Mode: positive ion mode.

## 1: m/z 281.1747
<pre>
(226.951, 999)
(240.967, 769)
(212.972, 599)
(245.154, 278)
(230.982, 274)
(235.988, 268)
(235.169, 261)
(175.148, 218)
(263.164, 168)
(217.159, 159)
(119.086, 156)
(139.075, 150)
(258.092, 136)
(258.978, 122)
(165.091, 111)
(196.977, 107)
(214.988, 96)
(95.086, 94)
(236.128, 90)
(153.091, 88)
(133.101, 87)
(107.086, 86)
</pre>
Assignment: Likely formula C16H24O4 ([M+H]+, ion C16H25O4+). Much of the strong signal is not assigned to this ion. Retention 308 s.

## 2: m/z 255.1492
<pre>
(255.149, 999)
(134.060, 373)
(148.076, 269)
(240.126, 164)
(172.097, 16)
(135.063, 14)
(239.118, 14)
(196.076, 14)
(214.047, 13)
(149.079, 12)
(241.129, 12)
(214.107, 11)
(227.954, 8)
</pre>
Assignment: Tentatively N,N-dimethyl-4-[4-(methylamino)benzoyl]aniline, CNc1ccc(C(=O)c2ccc(N(C)C)cc2)cc1 (C16H18N2O, [M+H]+). Likely class: Benzene and substituted derivatives. Retention 309 s.
Peaks:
134.060 = C8H8NO+ loss of C8H11N
148.076 = C9H10NO+ loss of C7H9N
240.126 = C15H16N2O+•
255.149 = C16H19N2O+ (precursor)
Ranked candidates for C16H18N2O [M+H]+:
0.64 N,N-dimethyl-4-[4-(methylamino)benzoyl]aniline, CNc1ccc(C(=O)c2ccc(N(C)C)cc2)cc1
0.36 other

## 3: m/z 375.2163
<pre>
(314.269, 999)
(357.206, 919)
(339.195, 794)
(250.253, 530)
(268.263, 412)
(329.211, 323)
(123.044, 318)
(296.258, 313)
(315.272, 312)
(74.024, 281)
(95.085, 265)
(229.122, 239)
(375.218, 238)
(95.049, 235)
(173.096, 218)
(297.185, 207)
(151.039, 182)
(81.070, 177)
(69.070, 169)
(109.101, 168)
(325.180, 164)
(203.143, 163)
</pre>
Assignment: Likely formula C22H30O5 ([M+H]+, ion C22H31O5+). Retention 334 s.
Peaks:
69.070 = C5H9+
81.070 = C6H9+
95.049 = C6H7O+
95.085 = C7H11+
109.101 = C8H13+
123.044 = C7H7O2+
151.039 = C8H7O3+
173.096 = C12H13O+
203.143 = C14H19O+ loss of C8H12O4
229.122 = C15H17O2+ loss of C7H14O3
297.185 = C20H25O2+ loss of C2H6O3
325.180 = C21H25O3+ loss of CH6O2
329.211 = C21H29O3+ loss of CH2O2
339.195 = C22H27O3+ loss of 2 H2O
357.206 = C22H29O4+ loss of H2O
375.218 = C22H31O5+ (precursor)

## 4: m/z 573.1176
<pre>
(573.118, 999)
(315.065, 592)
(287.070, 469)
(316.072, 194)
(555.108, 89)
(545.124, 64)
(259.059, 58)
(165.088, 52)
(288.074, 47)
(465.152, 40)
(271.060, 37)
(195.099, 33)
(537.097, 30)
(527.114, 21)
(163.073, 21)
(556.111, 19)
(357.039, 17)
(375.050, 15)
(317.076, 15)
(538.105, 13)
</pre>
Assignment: Best ion formula, uncertain: C34H21O9+. This ion alone may not settle the call. Retention 328 s.
Peaks:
271.060 = C15H11O5+
287.070 = C19H11O3+
315.065 = C20H11O4+
545.124 = C33H21O8+ loss of CO
555.108 = C34H19O8+ loss of H2O
573.118 = C34H21O9+ (precursor)

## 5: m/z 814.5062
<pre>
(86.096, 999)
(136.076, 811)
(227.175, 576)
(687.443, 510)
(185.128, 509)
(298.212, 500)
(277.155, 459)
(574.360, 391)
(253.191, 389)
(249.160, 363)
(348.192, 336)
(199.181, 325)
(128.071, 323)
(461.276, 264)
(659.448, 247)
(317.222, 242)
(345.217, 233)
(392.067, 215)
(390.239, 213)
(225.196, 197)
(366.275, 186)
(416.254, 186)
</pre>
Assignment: Low-mass fragments fit 136.076 C8H10NO+, 128.071 C6H10NO2+, 86.096 C5H12N+. Possible markers: 136.076 (tyrosine immonium), 86.096 (leucine or isoleucine immonium). No confident formula. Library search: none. Retention 315 s.

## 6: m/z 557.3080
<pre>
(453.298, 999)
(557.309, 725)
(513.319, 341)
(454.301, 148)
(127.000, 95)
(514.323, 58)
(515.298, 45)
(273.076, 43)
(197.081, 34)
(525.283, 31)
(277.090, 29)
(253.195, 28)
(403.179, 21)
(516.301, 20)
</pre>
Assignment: Likely formula C30H46O8 ([M+Na]+, ion C30H46NaO8+). Retention 326 s.
Peaks:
127.000 = C3H4NaO4+
273.076 = C15H13O5+
453.298 = C27H42NaO4+ loss of C3H4O4
513.319 = C29H46NaO6+ loss of CO2
515.298 = C28H44NaO7+ loss of C2H2O
557.309 = C30H46NaO8+ (precursor)

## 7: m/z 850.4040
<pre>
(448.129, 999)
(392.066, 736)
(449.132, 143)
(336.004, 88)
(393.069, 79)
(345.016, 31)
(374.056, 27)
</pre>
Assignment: Best ion formula, uncertain: C46H60NO14+. This ion alone may not settle the call. Retention 334 s.

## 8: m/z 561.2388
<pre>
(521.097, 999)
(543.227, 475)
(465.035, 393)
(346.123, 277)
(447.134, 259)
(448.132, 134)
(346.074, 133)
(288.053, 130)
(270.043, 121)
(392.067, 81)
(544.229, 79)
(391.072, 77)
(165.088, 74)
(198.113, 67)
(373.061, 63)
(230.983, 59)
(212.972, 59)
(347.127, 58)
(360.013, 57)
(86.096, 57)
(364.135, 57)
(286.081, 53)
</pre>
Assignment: Neutral losses: H2O to 543.227. Low-mass fragments fit 86.096 C5H12N+. No confident formula. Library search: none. Retention 323 s.

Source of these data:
Organism or sample type: Alternaria
MS platform: Q Exactive
Time: 3 weeks
Material: fungal culture extract
Method: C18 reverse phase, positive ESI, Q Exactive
Extract: ethyl acetate
Title: Chemical and Genetic Fungal Diversity
Tags: LCMS, ALTERNARIA
